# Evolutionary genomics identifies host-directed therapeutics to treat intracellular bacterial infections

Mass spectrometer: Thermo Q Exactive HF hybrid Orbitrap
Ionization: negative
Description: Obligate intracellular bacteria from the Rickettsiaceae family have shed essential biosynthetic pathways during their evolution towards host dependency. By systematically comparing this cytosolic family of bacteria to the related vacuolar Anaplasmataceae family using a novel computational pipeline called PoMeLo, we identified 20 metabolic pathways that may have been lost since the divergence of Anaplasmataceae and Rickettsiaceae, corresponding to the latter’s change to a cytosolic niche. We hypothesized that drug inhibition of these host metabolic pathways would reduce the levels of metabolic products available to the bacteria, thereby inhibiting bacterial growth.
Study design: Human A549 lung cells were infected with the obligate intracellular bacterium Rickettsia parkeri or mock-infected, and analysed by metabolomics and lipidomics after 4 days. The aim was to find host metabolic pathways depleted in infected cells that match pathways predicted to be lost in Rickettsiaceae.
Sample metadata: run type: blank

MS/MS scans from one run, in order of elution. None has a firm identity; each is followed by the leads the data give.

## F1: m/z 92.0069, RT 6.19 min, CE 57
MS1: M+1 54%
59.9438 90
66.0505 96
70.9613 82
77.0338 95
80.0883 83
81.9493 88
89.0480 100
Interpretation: Ion formula probably C2H3O4-. The selected precursor is its M+1 isotope peak.

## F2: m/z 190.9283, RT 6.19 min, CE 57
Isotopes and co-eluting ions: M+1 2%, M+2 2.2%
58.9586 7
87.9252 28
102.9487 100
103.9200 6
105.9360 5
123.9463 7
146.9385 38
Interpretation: Likely inorganic or metal-containing ion. (p = 0.80)

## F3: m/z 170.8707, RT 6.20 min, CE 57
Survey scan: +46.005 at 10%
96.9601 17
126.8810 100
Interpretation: Likely inorganic or metal-containing ion. (p = 0.80)

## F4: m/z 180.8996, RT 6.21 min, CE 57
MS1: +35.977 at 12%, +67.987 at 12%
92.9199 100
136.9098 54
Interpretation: Likely inorganic or metal-containing ion. This scan alone may not settle the call. (p = 0.78)

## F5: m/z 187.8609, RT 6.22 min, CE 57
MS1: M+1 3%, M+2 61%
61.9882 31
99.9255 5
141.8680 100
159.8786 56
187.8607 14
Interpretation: Likely inorganic or metal-containing ion. (p = 0.80)

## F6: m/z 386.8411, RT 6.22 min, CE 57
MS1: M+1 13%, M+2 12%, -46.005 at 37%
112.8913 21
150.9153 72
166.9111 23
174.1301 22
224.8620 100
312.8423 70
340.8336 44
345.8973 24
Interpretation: Likely inorganic or metal-containing ion. (p = 0.80)

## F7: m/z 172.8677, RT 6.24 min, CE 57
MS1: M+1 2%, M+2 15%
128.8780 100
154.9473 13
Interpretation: Likely inorganic or metal-containing ion. (p = 0.65)

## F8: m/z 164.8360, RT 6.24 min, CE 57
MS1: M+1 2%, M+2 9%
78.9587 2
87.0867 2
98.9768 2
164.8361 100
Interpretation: Likely inorganic or metal-containing ion. This scan alone may not settle the call. (p = 0.78)

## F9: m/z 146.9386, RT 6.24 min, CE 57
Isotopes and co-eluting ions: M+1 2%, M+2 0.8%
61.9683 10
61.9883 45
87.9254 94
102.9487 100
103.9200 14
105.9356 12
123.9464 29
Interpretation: Likely inorganic or metal-containing ion. (p = 0.80)

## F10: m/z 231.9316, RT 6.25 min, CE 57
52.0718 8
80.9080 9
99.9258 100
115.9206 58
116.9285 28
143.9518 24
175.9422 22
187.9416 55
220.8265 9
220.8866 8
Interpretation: Likely inorganic or metal-containing ion. (p = 0.80)

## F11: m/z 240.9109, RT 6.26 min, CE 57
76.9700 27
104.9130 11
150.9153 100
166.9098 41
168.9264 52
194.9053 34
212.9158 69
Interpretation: Likely inorganic or metal-containing ion. (p = 0.80)

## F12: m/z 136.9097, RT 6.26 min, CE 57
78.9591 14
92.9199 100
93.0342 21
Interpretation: Likely inorganic or metal-containing ion. This scan alone may not settle the call. (p = 0.77) The spectrum may be mixed.

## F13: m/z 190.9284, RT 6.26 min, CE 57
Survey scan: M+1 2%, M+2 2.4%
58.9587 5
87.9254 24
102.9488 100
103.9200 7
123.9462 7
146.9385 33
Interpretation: Likely inorganic or metal-containing ion. (p = 0.80)

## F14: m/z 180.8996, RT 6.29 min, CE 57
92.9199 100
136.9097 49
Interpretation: Likely inorganic or metal-containing ion. (p = 0.80)

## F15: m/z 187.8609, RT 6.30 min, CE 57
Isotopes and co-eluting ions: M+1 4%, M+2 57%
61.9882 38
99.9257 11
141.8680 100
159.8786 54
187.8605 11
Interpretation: Likely inorganic or metal-containing ion. (p = 0.80)

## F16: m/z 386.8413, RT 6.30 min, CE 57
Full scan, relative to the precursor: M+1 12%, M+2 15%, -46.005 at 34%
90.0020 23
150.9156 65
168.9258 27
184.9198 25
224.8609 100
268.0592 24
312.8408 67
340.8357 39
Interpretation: Likely inorganic or metal-containing ion. (p = 0.80)

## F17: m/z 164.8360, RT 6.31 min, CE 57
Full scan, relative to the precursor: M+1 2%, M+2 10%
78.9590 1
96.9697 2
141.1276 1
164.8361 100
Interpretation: Likely inorganic or metal-containing ion. This scan alone may not settle the call. (p = 0.78)

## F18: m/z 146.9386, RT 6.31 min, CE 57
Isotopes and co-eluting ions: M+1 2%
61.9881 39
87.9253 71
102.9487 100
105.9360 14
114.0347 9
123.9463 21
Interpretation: Likely inorganic or metal-containing ion. (p = 0.80)

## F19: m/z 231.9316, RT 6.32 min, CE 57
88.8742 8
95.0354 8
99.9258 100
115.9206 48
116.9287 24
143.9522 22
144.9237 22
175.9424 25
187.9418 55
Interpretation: Likely inorganic or metal-containing ion. (p = 0.80)

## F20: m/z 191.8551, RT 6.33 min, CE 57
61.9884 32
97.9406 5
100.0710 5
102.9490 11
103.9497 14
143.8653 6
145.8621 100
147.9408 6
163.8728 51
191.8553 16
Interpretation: Likely inorganic or metal-containing ion. (p = 0.80)

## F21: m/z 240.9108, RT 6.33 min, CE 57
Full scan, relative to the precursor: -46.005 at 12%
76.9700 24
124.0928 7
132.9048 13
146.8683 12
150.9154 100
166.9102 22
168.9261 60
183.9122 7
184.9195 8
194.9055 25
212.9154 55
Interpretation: Likely inorganic or metal-containing ion. (p = 0.80)

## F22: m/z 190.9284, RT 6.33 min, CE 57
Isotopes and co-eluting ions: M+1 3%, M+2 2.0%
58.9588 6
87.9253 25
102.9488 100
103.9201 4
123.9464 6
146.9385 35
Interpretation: Likely inorganic or metal-containing ion. (p = 0.80)

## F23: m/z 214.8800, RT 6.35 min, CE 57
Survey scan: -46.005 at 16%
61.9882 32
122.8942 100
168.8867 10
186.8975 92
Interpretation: Likely inorganic or metal-containing ion. (p = 0.80)

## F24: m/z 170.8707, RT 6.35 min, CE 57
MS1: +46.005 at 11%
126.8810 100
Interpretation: Likely inorganic or metal-containing ion. (p = 0.80)

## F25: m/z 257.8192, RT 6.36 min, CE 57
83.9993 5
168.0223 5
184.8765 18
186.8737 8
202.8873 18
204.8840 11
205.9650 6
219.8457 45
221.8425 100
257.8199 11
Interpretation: Likely inorganic or metal-containing ion. (p = 0.80)
